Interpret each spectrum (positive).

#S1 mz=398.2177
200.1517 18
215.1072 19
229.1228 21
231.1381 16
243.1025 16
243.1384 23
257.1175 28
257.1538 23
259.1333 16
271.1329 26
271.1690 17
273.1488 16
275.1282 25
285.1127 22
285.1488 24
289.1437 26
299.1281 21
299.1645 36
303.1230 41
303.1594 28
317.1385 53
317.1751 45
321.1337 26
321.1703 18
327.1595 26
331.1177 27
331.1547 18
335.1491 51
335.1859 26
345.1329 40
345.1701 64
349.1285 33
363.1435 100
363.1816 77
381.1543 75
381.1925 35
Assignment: Likely formula C20H28O7 ([M+NH4]+, ion C20H32NO7+). Confidence 0.99. Retention time: 366 s.
Fragment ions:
  215.1072: C14H15O2+
  231.1381: C15H19O2+
  257.1538: C17H21O2+
  271.1329: C17H19O3+
  271.1690: C18H23O2+
  273.1488: C17H21O3+
  285.1127: C17H17O4+
  285.1488: C18H21O3+
  289.1437: C17H21O4+
  299.1281: C18H19O4+ (loss of C2H13NO3)
  299.1645: C19H23O3+ (loss of CH9NO4)
  303.1230: C17H19O5+ (loss of C3H13NO2)
  303.1594: C18H23O4+ (loss of C2H9NO3)
  317.1385: C18H21O5+ (loss of C2H11NO2)
  317.1751: C19H25O4+ (loss of CH7NO3)
  321.1337: C17H21O6+ (loss of C3H11NO)
  321.1703: C18H25O5+ (loss of C2H7NO2)
  327.1595: C20H23O4+ (loss of H9NO3)
  331.1547: C19H23O5+ (loss of CH9NO2)
  335.1491: C18H23O6+ (loss of C2H9NO)
  335.1859: C19H27O5+ (loss of CH5NO2)
  345.1701: C20H25O5+ (loss of 2 H2O + NH3)
  363.1816: C20H27O6+ (loss of H2O + NH3)

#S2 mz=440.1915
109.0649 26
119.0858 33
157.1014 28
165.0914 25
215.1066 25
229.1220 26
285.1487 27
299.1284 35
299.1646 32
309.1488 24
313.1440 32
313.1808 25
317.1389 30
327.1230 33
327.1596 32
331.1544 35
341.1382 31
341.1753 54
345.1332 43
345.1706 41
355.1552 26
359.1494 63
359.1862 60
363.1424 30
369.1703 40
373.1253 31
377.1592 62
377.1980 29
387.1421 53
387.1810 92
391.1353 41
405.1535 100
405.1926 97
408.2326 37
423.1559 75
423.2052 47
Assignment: Likely formula C21H26O9 ([M+NH4]+, ion C21H30NO9+). Confidence 0.93. Retention time: 367 s.
Fragment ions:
  109.0649: C7H9O+
  119.0858: C9H11+
  157.1014: C12H13+
  165.0914: C10H13O2+
  215.1066: C14H15O2+
  229.1220: C15H17O2+
  285.1487: C18H21O3+
  299.1284: C18H19O4+
  299.1646: C19H23O3+
  309.1488: C20H21O3+
  313.1440: C19H21O4+
  313.1808: C20H25O3+
  317.1389: C18H21O5+
  327.1230: C19H19O5+
  327.1596: C20H23O4+
  331.1544: C19H23O5+
  341.1382: C20H21O5+ (loss of CH9NO4)
  345.1332: C19H21O6+ (loss of C2H9NO3)
  345.1706: C20H25O5+ (loss of CH5NO4)
  359.1494: C20H23O6+ (loss of CH7NO3)
  377.1592: C20H25O7+ (loss of CH5NO2)

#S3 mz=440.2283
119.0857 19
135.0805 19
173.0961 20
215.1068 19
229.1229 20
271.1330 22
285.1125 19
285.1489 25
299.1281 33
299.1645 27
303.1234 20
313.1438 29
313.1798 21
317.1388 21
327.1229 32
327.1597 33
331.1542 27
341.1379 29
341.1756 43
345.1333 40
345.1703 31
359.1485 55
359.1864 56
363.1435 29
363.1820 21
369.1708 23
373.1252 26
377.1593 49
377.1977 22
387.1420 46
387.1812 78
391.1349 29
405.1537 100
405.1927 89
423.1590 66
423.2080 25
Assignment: Likely formula C22H30O8 ([M+NH4]+, ion C22H34NO8+). Confidence 0.93. Retention time: 364 s.
Fragment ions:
  119.0857: C9H11+
  135.0805: C9H11O+
  173.0961: C12H13O+
  215.1068: C14H15O2+
  229.1229: C15H17O2+
  299.1645: C19H23O3+
  313.1438: C19H21O4+
  313.1798: C20H25O3+
  327.1229: C19H19O5+
  327.1597: C20H23O4+
  331.1542: C19H23O5+
  341.1379: C20H21O5+ (loss of C2H13NO3)
  341.1756: C21H25O4+ (loss of CH9NO4)
  345.1333: C19H21O6+ (loss of C3H13NO2)
  345.1703: C20H25O5+ (loss of C2H9NO3)
  359.1485: C20H23O6+ (loss of C2H11NO2)
  359.1864: C21H27O5+ (loss of CH7NO3)
  363.1435: C19H23O7+ (loss of C3H11NO)
  369.1708: C22H25O5+ (loss of H9NO3)
  377.1593: C20H25O7+ (loss of C2H9NO)
  387.1812: C22H27O6+ (loss of 2 H2O + NH3)

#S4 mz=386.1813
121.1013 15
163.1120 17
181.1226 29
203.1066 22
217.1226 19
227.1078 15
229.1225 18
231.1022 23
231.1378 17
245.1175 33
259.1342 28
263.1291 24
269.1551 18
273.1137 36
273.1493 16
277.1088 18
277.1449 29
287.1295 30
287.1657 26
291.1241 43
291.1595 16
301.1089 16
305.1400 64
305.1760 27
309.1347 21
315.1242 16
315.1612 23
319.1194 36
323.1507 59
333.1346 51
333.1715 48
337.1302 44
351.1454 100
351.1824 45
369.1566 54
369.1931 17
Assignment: Likely formula C18H24O8 ([M+NH4]+, ion C18H28NO8+). Retention time: 356 s.

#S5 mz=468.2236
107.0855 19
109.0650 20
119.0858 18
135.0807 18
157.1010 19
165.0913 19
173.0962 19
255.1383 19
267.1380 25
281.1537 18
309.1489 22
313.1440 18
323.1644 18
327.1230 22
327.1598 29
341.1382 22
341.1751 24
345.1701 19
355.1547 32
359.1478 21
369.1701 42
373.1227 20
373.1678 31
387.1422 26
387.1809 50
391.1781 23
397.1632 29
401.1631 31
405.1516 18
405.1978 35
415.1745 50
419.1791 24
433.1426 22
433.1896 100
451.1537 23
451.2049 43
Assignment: Likely formula C23H30O9 ([M+NH4]+, ion C23H34NO9+). Confidence 0.95. Retention time: 368 s.
Fragment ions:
  107.0855: C8H11+
  109.0650: C7H9O+
  119.0858: C9H11+
  135.0807: C9H11O+
  157.1010: C12H13+
  165.0913: C10H13O2+
  173.0962: C12H13O+
  255.1383: C17H19O2+
  309.1489: C20H21O3+
  323.1644: C21H23O3+
  327.1598: C20H23O4+
  341.1382: C20H21O5+
  341.1751: C21H25O4+
  345.1701: C20H25O5+
  355.1547: C21H23O5+
  369.1701: C22H25O5+ (loss of CH9NO4)
  387.1809: C22H27O6+ (loss of CH7NO3)
  415.1745: C23H27O7+ (loss of 2 H2O + NH3)

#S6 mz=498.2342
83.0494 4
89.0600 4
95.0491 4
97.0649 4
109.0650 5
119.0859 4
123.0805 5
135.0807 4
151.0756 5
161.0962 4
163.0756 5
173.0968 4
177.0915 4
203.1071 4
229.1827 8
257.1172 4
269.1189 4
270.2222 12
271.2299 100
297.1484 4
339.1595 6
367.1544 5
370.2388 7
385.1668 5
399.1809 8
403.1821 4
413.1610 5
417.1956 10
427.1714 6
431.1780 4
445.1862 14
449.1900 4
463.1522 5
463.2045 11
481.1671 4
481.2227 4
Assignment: The ion is C24H36NO10+. A better scan would help confirm this. Confidence 0.96. Retention time: 357 s.
Fragment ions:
  83.0494: C5H7O+
  89.0600: C4H9O2+
  95.0491: C6H7O+
  109.0650: C7H9O+
  119.0859: C9H11+
  123.0805: C8H11O+
  135.0807: C9H11O+
  151.0756: C9H11O2+
  163.0756: C10H11O2+
  173.0968: C12H13O+
  177.0915: C11H13O2+
  270.2222: C19H28N+
  271.2299: C19H29N+•
  339.1595: C21H23O4+
  367.1544: C22H23O5+
  399.1809: C23H27O6+ (loss of CH9NO4)
  413.1610: C23H25O7+ (loss of CH11NO3)
  445.1862: C24H29O8+ (loss of 2 H2O + NH3)

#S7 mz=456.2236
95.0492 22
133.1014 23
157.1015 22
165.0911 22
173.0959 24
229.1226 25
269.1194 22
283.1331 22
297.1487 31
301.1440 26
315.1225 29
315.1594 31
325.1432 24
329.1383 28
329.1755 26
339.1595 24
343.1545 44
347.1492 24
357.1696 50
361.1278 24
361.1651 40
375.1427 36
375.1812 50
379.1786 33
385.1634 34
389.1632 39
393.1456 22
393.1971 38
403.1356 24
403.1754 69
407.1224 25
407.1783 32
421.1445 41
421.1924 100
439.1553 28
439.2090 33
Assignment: Likely formula C22H30O9 ([M+NH4]+, ion C22H34NO9+). Confidence 0.97. Retention time: 369 s.
Fragment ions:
  95.0492: C6H7O+
  133.1014: C10H13+
  157.1015: C12H13+
  165.0911: C10H13O2+
  173.0959: C12H13O+
  229.1226: C15H17O2+
  297.1487: C19H21O3+
  315.1594: C19H23O4+
  325.1432: C20H21O4+
  329.1383: C19H21O5+
  329.1755: C20H25O4+
  339.1595: C21H23O4+
  343.1545: C20H23O5+
  347.1492: C19H23O6+
  357.1696: C21H25O5+ (loss of CH9NO4)
  361.1278: C19H21O7+ (loss of C3H13NO2)
  361.1651: C20H25O6+ (loss of C2H9NO3)
  375.1812: C21H27O6+ (loss of CH7NO3)
  403.1754: C22H27O7+ (loss of 2 H2O + NH3)

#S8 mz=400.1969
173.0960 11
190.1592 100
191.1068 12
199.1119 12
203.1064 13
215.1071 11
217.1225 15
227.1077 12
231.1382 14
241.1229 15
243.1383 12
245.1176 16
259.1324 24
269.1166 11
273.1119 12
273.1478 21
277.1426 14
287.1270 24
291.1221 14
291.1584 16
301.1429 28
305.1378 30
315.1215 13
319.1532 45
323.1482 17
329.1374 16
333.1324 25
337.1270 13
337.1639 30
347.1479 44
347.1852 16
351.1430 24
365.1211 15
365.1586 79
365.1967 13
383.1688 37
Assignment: The ion is C19H30NO8+. Retention time: 357 s.

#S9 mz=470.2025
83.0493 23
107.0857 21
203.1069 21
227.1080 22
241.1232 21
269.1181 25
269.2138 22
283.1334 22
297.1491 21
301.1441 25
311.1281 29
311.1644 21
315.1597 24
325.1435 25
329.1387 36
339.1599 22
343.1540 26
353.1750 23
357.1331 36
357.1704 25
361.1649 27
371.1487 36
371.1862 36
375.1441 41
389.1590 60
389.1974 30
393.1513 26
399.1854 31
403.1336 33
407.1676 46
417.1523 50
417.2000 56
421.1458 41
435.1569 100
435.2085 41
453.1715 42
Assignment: The ion is C22H32NO10+. Confidence 0.99. Retention time: 356 s.
Fragment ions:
  83.0493: C5H7O+
  107.0857: C8H11+
  203.1069: C13H15O2+
  241.1232: C16H17O2+
  269.2138: C19H27N+•
  297.1491: C19H21O3+
  301.1441: C18H21O4+
  311.1281: C19H19O4+
  311.1644: C20H23O3+
  315.1597: C19H23O4+
  325.1435: C20H21O4+
  329.1387: C19H21O5+
  339.1599: C21H23O4+
  343.1540: C20H23O5+
  357.1331: C20H21O6+
  357.1704: C21H25O5+
  361.1649: C20H25O6+
  371.1487: C21H23O6+ (loss of CH9NO4)
  375.1441: C20H23O7+ (loss of C2H9NO3)
  389.1590: C21H25O7+ (loss of CH7NO3)
  417.2000: C19H31NO9+•

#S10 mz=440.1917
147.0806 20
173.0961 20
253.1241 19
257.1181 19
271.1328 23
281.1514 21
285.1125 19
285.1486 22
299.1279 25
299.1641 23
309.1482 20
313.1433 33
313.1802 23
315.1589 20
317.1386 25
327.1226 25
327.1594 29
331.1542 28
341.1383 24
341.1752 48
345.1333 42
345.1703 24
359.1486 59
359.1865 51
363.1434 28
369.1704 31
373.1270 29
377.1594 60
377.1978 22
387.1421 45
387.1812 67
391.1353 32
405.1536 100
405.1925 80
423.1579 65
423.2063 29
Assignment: Likely formula C21H26O9 ([M+NH4]+, ion C21H30NO9+). Confidence 0.94. Retention time: 361 s.
Fragment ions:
  147.0806: C10H11O+
  173.0961: C12H13O+
  257.1181: C16H17O3+
  271.1328: C17H19O3+
  285.1486: C18H21O3+
  299.1279: C18H19O4+
  299.1641: C19H23O3+
  309.1482: C20H21O3+
  313.1433: C19H21O4+
  313.1802: C20H25O3+
  315.1589: C19H23O4+
  317.1386: C18H21O5+
  327.1226: C19H19O5+
  327.1594: C20H23O4+
  331.1542: C19H23O5+
  341.1383: C20H21O5+ (loss of CH9NO4)
  345.1333: C19H21O6+ (loss of C2H9NO3)
  345.1703: C20H25O5+ (loss of CH5NO4)
  359.1486: C20H23O6+ (loss of CH7NO3)
  363.1434: C19H23O7+ (loss of C2H7NO2)
  377.1594: C20H25O7+ (loss of CH5NO2)

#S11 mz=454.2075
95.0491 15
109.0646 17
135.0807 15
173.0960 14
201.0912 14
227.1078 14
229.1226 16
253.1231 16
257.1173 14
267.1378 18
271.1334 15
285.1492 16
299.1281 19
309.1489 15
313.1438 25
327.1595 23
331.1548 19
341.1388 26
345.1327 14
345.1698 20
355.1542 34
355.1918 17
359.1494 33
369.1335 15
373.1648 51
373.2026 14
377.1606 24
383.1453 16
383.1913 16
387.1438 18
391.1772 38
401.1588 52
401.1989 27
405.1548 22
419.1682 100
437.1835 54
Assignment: Likely formula C22H28O9 ([M+NH4]+, ion C22H32NO9+). Class: Prenol lipids. Confidence 0.94. Retention time: 353 s.
Fragment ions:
  95.0491: C6H7O+
  109.0646: C7H9O+
  135.0807: C9H11O+
  173.0960: C12H13O+
  201.0912: C13H13O2+
  227.1078: C15H15O2+
  229.1226: C15H17O2+
  257.1173: C16H17O3+
  271.1334: C17H19O3+
  285.1492: C18H21O3+
  309.1489: C20H21O3+
  313.1438: C19H21O4+
  327.1595: C20H23O4+
  331.1548: C19H23O5+
  341.1388: C20H21O5+
  345.1327: C19H21O6+
  345.1698: C20H25O5+
  355.1542: C21H23O5+ (loss of CH9NO4)
  359.1494: C20H23O6+ (loss of C2H9NO3)
  369.1335: C21H21O6+ (loss of CH11NO3)
  373.1648: C21H25O6+ (loss of CH7NO3)
  377.1606: C20H25O7+ (loss of C2H7NO2)
  387.1438: C21H23O7+ (loss of CH9NO2)
  401.1588: C22H25O7+ (loss of 2 H2O + NH3)
  405.1548: C21H25O8+ (loss of CH7NO)

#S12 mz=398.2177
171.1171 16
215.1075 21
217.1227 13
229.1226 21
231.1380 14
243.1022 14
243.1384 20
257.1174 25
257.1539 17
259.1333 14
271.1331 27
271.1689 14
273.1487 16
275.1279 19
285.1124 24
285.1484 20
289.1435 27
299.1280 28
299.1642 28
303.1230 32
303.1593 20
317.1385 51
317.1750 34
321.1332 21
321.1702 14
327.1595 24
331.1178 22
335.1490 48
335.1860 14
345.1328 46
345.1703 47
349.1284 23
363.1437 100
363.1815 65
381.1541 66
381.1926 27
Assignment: Likely formula C20H28O7 ([M+NH4]+, ion C20H32NO7+). Confidence 0.99. Retention time: 354 s.
Fragment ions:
  171.1171: C13H15+
  215.1075: C14H15O2+
  217.1227: C14H17O2+
  231.1380: C15H19O2+
  257.1539: C17H21O2+
  271.1331: C17H19O3+
  271.1689: C18H23O2+
  273.1487: C17H21O3+
  285.1124: C17H17O4+
  285.1484: C18H21O3+
  289.1435: C17H21O4+
  299.1280: C18H19O4+ (loss of C2H13NO3)
  299.1642: C19H23O3+ (loss of CH9NO4)
  303.1230: C17H19O5+ (loss of C3H13NO2)
  303.1593: C18H23O4+ (loss of C2H9NO3)
  317.1385: C18H21O5+ (loss of C2H11NO2)
  317.1750: C19H25O4+ (loss of CH7NO3)
  321.1332: C17H21O6+ (loss of C3H11NO)
  321.1702: C18H25O5+ (loss of C2H7NO2)
  327.1595: C20H23O4+ (loss of H9NO3)
  335.1490: C18H23O6+ (loss of C2H9NO)
  335.1860: C19H27O5+ (loss of CH5NO2)
  345.1703: C20H25O5+ (loss of 2 H2O + NH3)
  363.1815: C20H27O6+ (loss of H2O + NH3)

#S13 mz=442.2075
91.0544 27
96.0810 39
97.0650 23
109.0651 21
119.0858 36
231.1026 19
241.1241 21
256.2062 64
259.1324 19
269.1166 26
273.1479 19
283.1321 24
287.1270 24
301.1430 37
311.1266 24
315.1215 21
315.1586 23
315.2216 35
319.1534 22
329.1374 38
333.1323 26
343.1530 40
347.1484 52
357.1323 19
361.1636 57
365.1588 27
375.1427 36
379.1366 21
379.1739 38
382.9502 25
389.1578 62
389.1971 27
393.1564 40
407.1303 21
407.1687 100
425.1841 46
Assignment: The ion is C21H32NO9+. Retention time: 366 s.

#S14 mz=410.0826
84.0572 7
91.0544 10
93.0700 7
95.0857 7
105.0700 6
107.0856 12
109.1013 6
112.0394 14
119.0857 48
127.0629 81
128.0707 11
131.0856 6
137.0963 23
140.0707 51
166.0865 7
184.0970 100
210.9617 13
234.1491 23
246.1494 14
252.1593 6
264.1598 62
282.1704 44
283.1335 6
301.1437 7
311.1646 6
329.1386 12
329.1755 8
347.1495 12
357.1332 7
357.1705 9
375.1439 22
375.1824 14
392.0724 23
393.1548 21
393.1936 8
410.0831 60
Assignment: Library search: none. No confident formula. Neutral losses: H2O to 392.0724. Small ions: 166.0865 C9H12NO2+, 140.0707 C7H10NO2+, 137.0963 C9H13O+, 131.0856 C10H11+, 128.0707 C6H10NO2+, 119.0857 C9H11+, 112.0394 C5H6NO2+, 109.1013 C8H13+, 107.0856 C8H11+, 105.0700 C8H9+, 95.0857 C7H11+, 93.0700 C7H9+, 91.0544 C7H7+. Retention time: 348 s.

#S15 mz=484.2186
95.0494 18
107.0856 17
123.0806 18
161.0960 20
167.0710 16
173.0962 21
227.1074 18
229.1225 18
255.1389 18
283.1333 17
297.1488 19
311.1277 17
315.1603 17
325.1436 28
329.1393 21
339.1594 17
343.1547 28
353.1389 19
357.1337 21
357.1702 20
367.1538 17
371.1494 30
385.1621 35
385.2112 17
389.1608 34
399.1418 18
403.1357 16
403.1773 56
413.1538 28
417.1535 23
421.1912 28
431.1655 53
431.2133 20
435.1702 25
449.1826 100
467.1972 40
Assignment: Likely formula C23H30O10 ([M+NH4]+, ion C23H34NO10+). Retention time: 346 s.

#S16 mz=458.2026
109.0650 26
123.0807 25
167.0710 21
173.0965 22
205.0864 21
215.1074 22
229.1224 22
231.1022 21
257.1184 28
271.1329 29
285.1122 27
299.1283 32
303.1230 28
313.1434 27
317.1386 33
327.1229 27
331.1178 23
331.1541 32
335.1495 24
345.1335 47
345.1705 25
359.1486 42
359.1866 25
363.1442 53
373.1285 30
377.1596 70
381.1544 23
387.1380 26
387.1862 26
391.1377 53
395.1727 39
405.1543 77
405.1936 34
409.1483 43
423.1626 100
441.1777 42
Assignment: Likely formula C21H28O10 ([M+NH4]+, ion C21H32NO10+). Confidence 0.97. Retention time: 345 s.
Fragment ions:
  109.0650: C7H9O+
  123.0807: C8H11O+
  167.0710: C9H11O3+
  173.0965: C12H13O+
  205.0864: C12H13O3+
  215.1074: C14H15O2+
  229.1224: C15H17O2+
  231.1022: C14H15O3+
  299.1283: C18H19O4+
  313.1434: C19H21O4+
  317.1386: C18H21O5+
  327.1229: C19H19O5+
  331.1178: C18H19O6+
  331.1541: C19H23O5+
  335.1495: C18H23O6+
  345.1335: C19H21O6+
  345.1705: C20H25O5+
  359.1486: C20H23O6+ (loss of CH9NO4)
  363.1442: C19H23O7+ (loss of C2H9NO3)
  373.1285: C20H21O7+ (loss of CH11NO3)
  377.1596: C20H25O7+ (loss of CH7NO3)
  381.1544: C19H25O8+ (loss of C2H7NO2)
  405.1543: C21H25O8+ (loss of 2 H2O + NH3)

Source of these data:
Source given for the study: Ocean Environmental Samples
Acquired on: Q Exactive
Method: Q Exactive LC-MS
Title: 220420 PlumesBlooms EnvMetabOrbi
